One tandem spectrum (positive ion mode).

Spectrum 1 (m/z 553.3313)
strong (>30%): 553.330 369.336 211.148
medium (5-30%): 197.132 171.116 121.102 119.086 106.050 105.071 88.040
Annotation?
By mass alone: 171.116 C13H15+, 121.102 C9H13+, 119.086 C9H11+, 106.050 C3H8NO3+, 105.071 C8H9+, 88.040 C3H6NO2+. No confident formula. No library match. Retention time: 15.1 min.

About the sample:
Organism or sample type: Orbicella faveolata
MS platform: impact II
Study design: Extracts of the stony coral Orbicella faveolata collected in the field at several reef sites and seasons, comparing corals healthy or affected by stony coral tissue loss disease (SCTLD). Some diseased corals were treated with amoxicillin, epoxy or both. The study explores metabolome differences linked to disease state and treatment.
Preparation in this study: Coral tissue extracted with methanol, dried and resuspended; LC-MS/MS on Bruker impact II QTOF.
Material: coral tissue extract
Setting: Looe
Health: healthy (SCTLD absent)
Time: Winter
Study: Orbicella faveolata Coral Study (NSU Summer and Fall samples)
